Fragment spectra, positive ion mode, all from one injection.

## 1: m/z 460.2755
75.0443 | 36; 81.0700 | 142 = C6H9+; 83.0493 | 999 = C5H7O+; 85.0649 | 83 = C5H9O+; 87.0441 | 173 = C4H7O2+; 89.0597 | 267 = C4H9O2+; 99.0440 | 42 = C5H7O2+; 101.0597 | 88 = C5H9O2+; 109.0648 | 47 = C7H9O+; 111.0804 | 34; 117.0546 | 722 = C5H9O3+; 127.0753 | 332 = C7H11O2+; 129.0909 | 121 = C7H13O2+; 133.0858 | 198 = C6H13O3+; 141.0909 | 322 = C8H13O2+; 143.0702 | 49 = C7H11O3+; 145.0858 | 31; 157.0859 | 93 = C8H13O3+; 159.1015 | 63 = C8H15O3+; 161.0808 | 80 = C7H13O4+; 177.1120 | 60 = C8H17O4+; 215.1279 | 31; 217.1434 | 39; 293.1957 | 33; 309.1906 | 37; 367.2325 | 58 = C17H35O8+ loss of C2H7NO3; 443.2904 | 102
Tentative composition C19H42NO11+. Observed at 4.6 min.

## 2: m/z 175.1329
75.0444 | 333 = C3H7O2+ loss of C6H12O; 79.0545 | 131 = C6H7+ loss of C3H12O3; 81.0701 | 204 = C6H9+ loss of C3H10O3; 87.0804 | 96 = C5H11O+ loss of C4H8O2; 91.0543 | 35; 97.0649 | 987 = C6H9O+ loss of C3H10O2; 99.0805 | 132 = C6H11O+ loss of C3H8O2; 101.0959 | 46 = C6H13O+ loss of C3H6O2; 105.0699 | 50 = C8H9+ loss of CH10O3; 115.0754 | 999 = C6H11O2+ loss of C3H8O; 117.0910 | 641 = C6H13O2+ loss of C3H6O; 119.0856 | 56; 129.0699 | 34; 133.1013 | 42; 147.0804 | 32; 147.1169 | 49
Likely formula C9H18O3 ([M+H]+, ion C9H19O3+). Observed at 4.6 min.
Possible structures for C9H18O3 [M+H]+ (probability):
1-prop-2-enoxy-3-propoxypropan-2-ol, C=CCOCC(O)COCCC: 0.12
none of these: 0.88

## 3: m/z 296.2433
99.0805 | 61 = C6H11O+ loss of C8H23NO4; 115.0754 | 51 = C6H11O2+ loss of C8H23NO3; 117.0910 | 999 = C6H13O2+ loss of C8H21NO3; 175.1329 | 224; 233.1749 | 81 = C12H25O4+ loss of C2H9NO; 251.1855 | 916 = C12H27O5+ loss of C2H7N
[M+NH4]+ of C14H30O5; best candidate, uncertain: CCOCC(C)OCC(C)OCC(C)OCC(C)O. Observed at 4.7 min.
Possible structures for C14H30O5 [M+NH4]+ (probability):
CCOCC(C)OCC(C)OCC(C)OCC(C)O: 0.62
2-[2-[2-(2-ethoxypropoxy)propoxy]propoxy]propan-1-ol, CCOC(C)COC(C)COC(C)COC(C)CO: 0.06
none of these: 0.32

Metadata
Source given for the study: environmental samples
Mass spectrometer: Q Exactive
Preparation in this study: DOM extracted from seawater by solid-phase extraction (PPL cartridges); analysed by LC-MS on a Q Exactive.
Study design: Non-targeted metabolomics of dissolved organic matter extracted from coral reef seawater in Curacao. The runs are environmental samples with blanks and a pooled QC, and no experimental groups are defined.
This injection: method: Q Exactive LC-MS; material: coral reef seawater dissolved organic matter; extract: solid-phase extraction (PPL); setting: coral reef
Data set: DOM - Curacao Coral Reef
Keywords: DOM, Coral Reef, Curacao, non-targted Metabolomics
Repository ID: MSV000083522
